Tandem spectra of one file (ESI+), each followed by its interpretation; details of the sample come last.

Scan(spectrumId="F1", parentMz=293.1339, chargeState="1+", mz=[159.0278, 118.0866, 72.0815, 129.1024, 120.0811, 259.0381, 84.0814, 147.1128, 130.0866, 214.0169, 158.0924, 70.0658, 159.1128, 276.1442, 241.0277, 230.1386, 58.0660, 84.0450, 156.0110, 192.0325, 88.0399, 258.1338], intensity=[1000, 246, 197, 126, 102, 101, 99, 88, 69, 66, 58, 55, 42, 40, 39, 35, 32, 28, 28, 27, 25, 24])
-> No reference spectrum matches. No formula scored well. By mass alone: 158.0924 C6H12N3O2+, 147.1128 C6H15N2O2+, 130.0866 C6H12NO2+, 129.1024 C6H13N2O+, 120.0811 C8H10N+, 118.0866 C5H12NO2+, 84.0814 C5H10N+, 72.0815 C4H10N+. Retention time: 19 s.

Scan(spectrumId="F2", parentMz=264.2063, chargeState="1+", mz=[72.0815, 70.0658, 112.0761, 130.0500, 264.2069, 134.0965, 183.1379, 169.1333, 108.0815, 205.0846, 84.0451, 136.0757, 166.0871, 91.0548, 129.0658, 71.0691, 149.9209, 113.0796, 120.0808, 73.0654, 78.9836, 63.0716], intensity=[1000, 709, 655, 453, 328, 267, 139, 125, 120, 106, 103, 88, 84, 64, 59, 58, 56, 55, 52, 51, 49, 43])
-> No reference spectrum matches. No formula scored well. By mass alone: 136.0757 C8H10NO+, 134.0965 C9H12N+, 120.0808 C8H10N+, 112.0761 C6H10NO+, 108.0815 C7H10N+, 91.0548 C7H7+, 84.0451 C4H6NO+, 73.0654 C4H9O+. Retention time: 123 s.

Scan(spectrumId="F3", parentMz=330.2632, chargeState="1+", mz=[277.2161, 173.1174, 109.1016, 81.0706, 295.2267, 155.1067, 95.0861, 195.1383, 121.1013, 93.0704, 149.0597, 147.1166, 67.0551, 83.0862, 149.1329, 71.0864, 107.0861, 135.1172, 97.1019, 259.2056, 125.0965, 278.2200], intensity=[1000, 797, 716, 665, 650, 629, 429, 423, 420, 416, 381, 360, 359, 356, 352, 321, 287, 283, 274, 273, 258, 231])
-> Likely formula C18H32O4 ([M+NH4]+, ion C18H36NO4+). Retention time: 231 s.
Annotated peaks: m/z 259.2056 C18H27O+; m/z 173.1174 C9H17O3+; m/z 155.1067 C9H15O2+; m/z 149.1329 C11H17+; m/z 149.0597 C9H9O2+; m/z 147.1166 C11H15+; m/z 135.1172 C10H15+; m/z 125.0965 C8H13O+; m/z 121.1013 C9H13+; m/z 109.1016 C8H13+; m/z 107.0861 C8H11+; m/z 97.1019 C7H13+; m/z 95.0861 C7H11+; m/z 93.0704 C7H9+; m/z 83.0862 C6H11+; m/z 81.0706 C6H9+; m/z 71.0864 C5H11+; m/z 67.0551 C5H7+

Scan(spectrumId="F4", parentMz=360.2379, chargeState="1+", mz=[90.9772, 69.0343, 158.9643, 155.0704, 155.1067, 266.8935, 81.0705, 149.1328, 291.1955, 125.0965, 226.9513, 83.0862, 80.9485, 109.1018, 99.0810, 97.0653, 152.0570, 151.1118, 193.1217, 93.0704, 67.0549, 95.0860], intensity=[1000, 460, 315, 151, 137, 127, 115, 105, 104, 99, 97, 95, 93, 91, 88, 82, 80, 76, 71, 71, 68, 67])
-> Best ion formula, uncertain: C18H34NO6+. Another ion of the same compound would help confirm this. Some main peaks are unassigned, so the spectrum may be mixed. Retention time: 247 s.

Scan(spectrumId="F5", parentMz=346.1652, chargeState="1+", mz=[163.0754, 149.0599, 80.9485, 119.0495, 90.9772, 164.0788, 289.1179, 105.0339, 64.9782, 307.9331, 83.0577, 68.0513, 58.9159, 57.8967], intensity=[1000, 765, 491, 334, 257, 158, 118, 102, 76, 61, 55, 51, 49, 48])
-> Best ion formula, uncertain: C19H24NO5+. Another ion of the same compound would help confirm this. Retention time: 319 s.
Annotated peaks: m/z 163.0754 C10H11O2+; m/z 149.0599 C9H9O2+; m/z 119.0495 C8H7O+; m/z 105.0339 C7H5O+

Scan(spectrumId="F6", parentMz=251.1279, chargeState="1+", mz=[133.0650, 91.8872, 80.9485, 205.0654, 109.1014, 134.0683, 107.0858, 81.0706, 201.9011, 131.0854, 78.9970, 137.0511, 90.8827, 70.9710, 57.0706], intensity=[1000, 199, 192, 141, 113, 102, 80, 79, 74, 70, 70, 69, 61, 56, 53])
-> Likely formula C14H18O4 ([M+H]+, ion C14H19O4+). Retention time: 326 s.
Annotated peaks: m/z 133.0650 C9H9O+; m/z 131.0854 C10H11+; m/z 109.1014 C8H13+; m/z 107.0858 C8H11+; m/z 81.0706 C6H9+; m/z 57.0706 C4H9+
Chance of each structure for C14H18O4 [M+H]+: Cinoxate, CCOCCOC(=O)C=Cc1ccc(OC)cc1: 0.46; something else: 0.54

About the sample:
Sample origin: Homo sapiens
Instrument: Q Exactive
Study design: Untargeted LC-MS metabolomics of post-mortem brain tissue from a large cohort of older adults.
This injection: material: brain tissue
Study: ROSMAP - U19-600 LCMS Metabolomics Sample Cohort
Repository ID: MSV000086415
